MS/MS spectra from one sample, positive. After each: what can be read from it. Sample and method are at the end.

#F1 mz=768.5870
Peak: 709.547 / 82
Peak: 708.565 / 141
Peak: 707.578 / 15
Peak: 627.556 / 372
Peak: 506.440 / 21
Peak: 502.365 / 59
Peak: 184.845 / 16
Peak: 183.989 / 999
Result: Ion formula probably C44H83NO7P+. A better scan would help confirm this. RT = 1196 s

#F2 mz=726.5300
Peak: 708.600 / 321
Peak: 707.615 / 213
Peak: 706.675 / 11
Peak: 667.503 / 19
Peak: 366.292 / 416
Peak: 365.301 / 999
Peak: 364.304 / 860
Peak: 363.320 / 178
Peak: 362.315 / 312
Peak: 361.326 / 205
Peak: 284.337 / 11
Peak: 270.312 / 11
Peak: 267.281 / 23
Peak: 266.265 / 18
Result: Ion formula probably C41H75NO7P+. The selected precursor is its M+2 isotope peak. RT = 1197 s

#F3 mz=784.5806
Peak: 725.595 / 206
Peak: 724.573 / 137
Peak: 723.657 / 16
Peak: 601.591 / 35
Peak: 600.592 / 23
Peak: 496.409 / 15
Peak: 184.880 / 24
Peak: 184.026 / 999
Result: Ion formula probably C44H83NO8P+. Some main peaks are unassigned, so the spectrum may be mixed. RT = 1199 s

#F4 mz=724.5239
Peak: 706.568 / 141
Peak: 600.623 / 13
Peak: 583.604 / 22
Peak: 484.306 / 11
Peak: 365.110 / 12
Peak: 364.261 / 999 <C25H34NO+>
Peak: 361.308 / 307
Peak: 266.283 / 23
Result: Likely the lipid PE 36:3 (C41H76NO8P, [M+H-H2O]+). RT = 1201 s

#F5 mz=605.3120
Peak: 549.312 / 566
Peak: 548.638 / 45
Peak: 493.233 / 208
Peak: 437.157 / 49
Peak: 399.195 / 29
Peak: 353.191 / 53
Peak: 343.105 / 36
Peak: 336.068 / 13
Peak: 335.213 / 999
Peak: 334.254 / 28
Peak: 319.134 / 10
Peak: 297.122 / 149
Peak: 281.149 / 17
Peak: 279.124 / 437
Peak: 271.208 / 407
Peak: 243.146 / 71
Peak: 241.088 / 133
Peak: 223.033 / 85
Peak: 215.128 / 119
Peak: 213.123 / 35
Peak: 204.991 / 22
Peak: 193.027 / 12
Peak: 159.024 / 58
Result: The ion is C33H51O6P2+. A better scan would help confirm this. RT = 1207 s

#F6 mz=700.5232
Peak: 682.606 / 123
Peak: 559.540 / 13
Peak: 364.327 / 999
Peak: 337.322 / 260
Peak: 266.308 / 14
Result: Ion formula probably C39H75NO7P+. A better scan would help confirm this. RT = 1216 s

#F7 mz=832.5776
Peak: 832.581 / 47 <precursor>
Peak: 773.508 / 171 <C43H75NaO8P+ (loss of C3H9N)>
Peak: 650.524 / 30
Peak: 649.516 / 999
Peak: 627.533 / 153 <C41H71O4+>
Peak: 489.237 / 46 <C25H39NaO6P+>
Peak: 469.267 / 18
Peak: 341.304 / 74 <C21H41O3+>
Peak: 203.179 / 12
Peak: 146.982 / 389 <C2H5NaO4P+>
Result: A weak lead: PC 38:4, C46H84NO8P, [M+Na]+. RT = 1224 s

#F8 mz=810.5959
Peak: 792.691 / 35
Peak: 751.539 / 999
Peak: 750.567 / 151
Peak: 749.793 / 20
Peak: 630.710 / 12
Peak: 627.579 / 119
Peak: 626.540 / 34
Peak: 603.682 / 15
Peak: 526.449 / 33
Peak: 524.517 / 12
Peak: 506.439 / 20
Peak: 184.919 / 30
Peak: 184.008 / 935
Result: Ion formula probably C46H85NO8P+. Some main peaks are unassigned, so the spectrum may be mixed. RT = 1236 s

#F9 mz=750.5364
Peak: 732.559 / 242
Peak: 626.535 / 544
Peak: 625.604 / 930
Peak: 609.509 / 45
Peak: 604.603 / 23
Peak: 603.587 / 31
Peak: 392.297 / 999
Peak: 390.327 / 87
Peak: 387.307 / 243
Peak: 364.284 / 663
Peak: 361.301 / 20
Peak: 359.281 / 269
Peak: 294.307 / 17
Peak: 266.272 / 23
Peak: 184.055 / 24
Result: The ion is C43H77NO7P+. A better scan would help confirm this. RT = 1242 s

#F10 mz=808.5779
Peak: 808.581 / 71 <precursor>
Peak: 750.517 / 11
Peak: 749.507 / 230 <C41H75NaO8P+ (loss of C3H9N)>
Peak: 626.520 / 42
Peak: 625.515 / 958
Peak: 604.537 / 22
Peak: 603.533 / 519 <C39H71O4+>
Peak: 506.359 / 16
Peak: 502.328 / 14
Peak: 469.268 / 24
Peak: 465.236 / 68 <C23H39NaO6P+>
Peak: 443.252 / 16
Peak: 267.268 / 13
Peak: 263.237 / 22
Peak: 184.073 / 281
Peak: 146.981 / 999 <C2H5NaO4P+>
Peak: 123.117 / 14
Peak: 109.101 / 17
Peak: 95.085 / 22
Result: The ion is C44H84NNaO8P+. RT = 1246 s

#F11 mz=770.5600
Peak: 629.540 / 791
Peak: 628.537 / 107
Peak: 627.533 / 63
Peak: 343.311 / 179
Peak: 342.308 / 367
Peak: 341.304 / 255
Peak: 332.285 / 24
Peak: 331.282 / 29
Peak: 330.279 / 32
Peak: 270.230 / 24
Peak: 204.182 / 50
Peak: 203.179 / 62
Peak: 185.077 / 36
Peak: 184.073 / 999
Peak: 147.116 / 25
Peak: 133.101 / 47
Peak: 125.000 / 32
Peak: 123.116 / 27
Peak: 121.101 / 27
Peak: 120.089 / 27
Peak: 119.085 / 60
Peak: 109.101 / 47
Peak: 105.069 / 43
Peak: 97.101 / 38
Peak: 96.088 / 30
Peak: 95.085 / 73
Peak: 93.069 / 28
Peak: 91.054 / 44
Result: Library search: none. No confident formula. Small ions: 119.085 C9H11+, 95.085 C7H11+. RT = 1248 s

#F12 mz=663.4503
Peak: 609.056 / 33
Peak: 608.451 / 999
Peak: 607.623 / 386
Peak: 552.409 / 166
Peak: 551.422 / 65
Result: The ion is C42H64O4P+. A better scan would help confirm this. Some main peaks are unassigned, so the spectrum may be mixed. RT = 1253 s

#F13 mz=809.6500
Peak: 791.750 / 130
Peak: 750.637 / 999 <C45H87N2O4P+•>
Peak: 749.653 / 183
Peak: 626.653 / 191
Peak: 625.659 / 37
Peak: 184.089 / 718
Result: A weak lead: SM 42:4;O2, C47H89N2O6P, [M+H]+. A better scan would help confirm this. RT = 1256 s

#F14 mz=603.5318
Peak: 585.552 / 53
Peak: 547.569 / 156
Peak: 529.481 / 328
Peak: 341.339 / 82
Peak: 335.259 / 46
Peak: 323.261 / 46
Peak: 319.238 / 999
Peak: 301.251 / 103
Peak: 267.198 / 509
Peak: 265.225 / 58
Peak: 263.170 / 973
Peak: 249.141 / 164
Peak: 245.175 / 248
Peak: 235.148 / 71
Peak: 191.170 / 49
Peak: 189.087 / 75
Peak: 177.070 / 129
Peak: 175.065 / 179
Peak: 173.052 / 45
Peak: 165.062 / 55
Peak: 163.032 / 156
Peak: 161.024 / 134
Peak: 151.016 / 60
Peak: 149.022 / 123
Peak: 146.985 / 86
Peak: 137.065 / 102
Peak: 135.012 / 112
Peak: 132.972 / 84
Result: The ion is C39H71O4+. A better scan would help confirm this. RT = 1261 s

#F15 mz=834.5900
Peak: 834.597 / 341 <precursor>
Peak: 775.523 / 579 <C43H77NaO8P+ (loss of C3H9N)>
Peak: 651.531 / 999
Peak: 629.549 / 238 <C41H73O4+>
Peak: 528.344 / 11
Peak: 491.253 / 32
Peak: 469.270 / 11
Peak: 184.073 / 31
Peak: 146.982 / 406 <C2H5NaO4P+>
Result: Ion formula probably C46H86NNaO8P+. RT = 1266 s

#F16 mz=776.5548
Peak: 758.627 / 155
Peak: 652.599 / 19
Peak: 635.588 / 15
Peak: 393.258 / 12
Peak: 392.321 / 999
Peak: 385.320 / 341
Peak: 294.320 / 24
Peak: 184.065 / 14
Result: The ion is C45H79NO7P+. A better scan would help confirm this. RT = 1273 s

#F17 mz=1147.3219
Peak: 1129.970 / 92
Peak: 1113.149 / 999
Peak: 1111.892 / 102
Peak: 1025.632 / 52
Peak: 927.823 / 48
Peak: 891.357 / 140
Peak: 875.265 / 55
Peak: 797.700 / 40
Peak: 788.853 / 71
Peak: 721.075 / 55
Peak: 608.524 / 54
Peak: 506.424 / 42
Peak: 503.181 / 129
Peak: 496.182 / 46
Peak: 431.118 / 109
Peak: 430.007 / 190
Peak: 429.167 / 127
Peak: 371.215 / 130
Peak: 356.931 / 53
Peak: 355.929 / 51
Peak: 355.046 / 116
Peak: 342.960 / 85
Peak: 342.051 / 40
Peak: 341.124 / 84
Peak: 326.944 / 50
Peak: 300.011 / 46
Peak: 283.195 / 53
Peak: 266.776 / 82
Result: Ion formula probably C54H60NaO26+. Some main peaks are unassigned, so the spectrum may be mixed. RT = 1276 s

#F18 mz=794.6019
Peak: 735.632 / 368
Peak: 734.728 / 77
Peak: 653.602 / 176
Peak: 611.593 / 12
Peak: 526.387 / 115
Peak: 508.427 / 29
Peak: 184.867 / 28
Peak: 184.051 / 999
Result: Likely the lipid PC 38:3 (C46H86NO8P, [M+H-H2O]+). RT = 1281 s

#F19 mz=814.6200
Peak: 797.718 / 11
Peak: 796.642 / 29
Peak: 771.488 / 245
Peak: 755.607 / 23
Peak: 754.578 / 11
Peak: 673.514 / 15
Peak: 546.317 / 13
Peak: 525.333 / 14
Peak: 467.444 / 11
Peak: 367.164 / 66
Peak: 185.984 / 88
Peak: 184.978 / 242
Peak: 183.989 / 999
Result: Ion formula probably C46H87NO8P+. The selected precursor is its M+2 isotope peak. RT = 1282 s

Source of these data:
Species: Homo sapiens
Acquired on: LTQ Velos ETD
This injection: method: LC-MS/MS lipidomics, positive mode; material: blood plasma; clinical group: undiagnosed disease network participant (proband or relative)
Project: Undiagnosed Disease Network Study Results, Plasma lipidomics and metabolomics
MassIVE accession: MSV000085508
